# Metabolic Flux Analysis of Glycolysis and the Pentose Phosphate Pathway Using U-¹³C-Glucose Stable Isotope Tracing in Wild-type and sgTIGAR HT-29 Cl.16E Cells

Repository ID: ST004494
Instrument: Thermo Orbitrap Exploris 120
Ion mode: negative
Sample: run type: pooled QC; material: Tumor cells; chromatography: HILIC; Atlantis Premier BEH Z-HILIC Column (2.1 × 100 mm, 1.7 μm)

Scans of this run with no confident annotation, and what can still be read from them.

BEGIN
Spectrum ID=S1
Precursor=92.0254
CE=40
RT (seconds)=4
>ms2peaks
53.108 0.08
65.015 0.83 C3HN2- (HCN lost)
66.010 0.27
67.868 0.08
68.597 0.07
69.484 0.10
82.134 0.09
92.026 1.00 C4H2N3- (precursor)
END
Likely formula C4H3N3 ([M-H]-, ion C4H2N3-). Estimated probability 0.99.

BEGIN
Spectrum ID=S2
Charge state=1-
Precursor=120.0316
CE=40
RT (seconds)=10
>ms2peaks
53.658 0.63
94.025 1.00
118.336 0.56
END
The ion is C4H2N5-. This scan alone may not settle the call. Much of the strong signal is not assigned to this ion.

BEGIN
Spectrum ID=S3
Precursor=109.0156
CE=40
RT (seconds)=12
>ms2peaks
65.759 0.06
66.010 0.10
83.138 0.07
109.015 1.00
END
The ion is C3HN4O-. This scan alone may not settle the call.

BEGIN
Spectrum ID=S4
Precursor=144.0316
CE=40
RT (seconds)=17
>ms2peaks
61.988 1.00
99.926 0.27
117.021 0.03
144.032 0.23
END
Tentative composition C6H2N5-. Much of the strong signal is not assigned to this ion. The spectrum may be mixed.

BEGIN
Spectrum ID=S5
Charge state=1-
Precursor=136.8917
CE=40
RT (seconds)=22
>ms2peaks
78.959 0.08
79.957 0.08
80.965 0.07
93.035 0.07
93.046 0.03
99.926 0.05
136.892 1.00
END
Reads as inorganic or metal-containing ion. Estimated probability 0.80.

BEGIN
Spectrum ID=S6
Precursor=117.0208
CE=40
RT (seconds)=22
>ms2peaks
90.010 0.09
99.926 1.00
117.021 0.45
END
Reads as inorganic or metal-containing ion. Estimated probability 0.80. The spectrum may be mixed.

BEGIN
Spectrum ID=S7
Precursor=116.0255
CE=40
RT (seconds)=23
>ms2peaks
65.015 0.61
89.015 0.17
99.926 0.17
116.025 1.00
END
Likely formula C6H3N3 ([M-H]-, ion C6H2N3-).

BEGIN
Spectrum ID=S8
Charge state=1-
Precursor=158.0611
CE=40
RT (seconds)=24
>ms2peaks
116.929 0.05
128.050 0.37 C9H6N- (CH2O lost)
130.066 0.48 C9H8N- (CO lost)
146.061 0.07
158.061 1.00 C10H8NO- (precursor)
END
Tentatively Indole-3-acetaldehyde, O=CCc1c[nH]c2ccccc12 (C10H9NO, [M-H]-). Class: Indoles and derivatives. Estimated probability 0.59.
Candidates for C10H9NO [M-H]-, with the chance of each: Indole-3-acetaldehyde, O=CCc1c[nH]c2ccccc12: 0.59; something else: 0.41

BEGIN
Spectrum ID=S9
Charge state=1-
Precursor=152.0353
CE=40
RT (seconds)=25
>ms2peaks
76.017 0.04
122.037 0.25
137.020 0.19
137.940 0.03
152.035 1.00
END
Likely formula C7H7NO3 ([M-H]-, ion C7H6NO3-).

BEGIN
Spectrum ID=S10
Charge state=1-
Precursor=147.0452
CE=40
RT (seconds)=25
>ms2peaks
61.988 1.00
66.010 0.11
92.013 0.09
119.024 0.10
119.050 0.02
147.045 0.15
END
Tentative composition C9H7O2-. Much of the strong signal is not assigned to this ion. The spectrum may be mixed.

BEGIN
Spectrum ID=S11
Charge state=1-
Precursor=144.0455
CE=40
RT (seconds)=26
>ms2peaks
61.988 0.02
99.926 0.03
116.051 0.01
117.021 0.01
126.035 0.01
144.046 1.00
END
The ion is C9H6NO-.

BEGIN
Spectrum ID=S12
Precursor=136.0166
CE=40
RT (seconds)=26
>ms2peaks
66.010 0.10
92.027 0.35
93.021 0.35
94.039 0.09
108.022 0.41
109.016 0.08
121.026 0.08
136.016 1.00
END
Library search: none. No formula scored well. Mass differences fit CO to 108.022, CO2 to 92.027.

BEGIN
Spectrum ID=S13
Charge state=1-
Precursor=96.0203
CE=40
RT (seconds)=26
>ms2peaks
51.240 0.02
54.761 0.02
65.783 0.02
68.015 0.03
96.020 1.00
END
The ion is C3H2N3O-. This scan alone may not settle the call.

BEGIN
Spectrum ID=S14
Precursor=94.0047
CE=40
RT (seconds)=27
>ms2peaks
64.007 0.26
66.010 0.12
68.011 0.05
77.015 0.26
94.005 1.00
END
Likely formula C3HN3O ([M-H]-, ion C3N3O-).

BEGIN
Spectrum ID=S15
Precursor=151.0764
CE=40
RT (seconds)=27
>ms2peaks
92.027 0.10 C6H4O-•
93.035 0.52 C6H5O- (C3H6O lost)
107.050 0.10 C7H7O- (C2H4O lost)
108.022 0.08
127.996 0.06
133.066 0.19 C9H9O- (H2O lost)
136.017 0.78
136.054 0.11 C8H8O2-•
151.076 1.00 C9H11O2- (precursor)
END
Likely formula C9H12O2 ([M-H]-, ion C9H11O2-). Estimated probability 0.74.
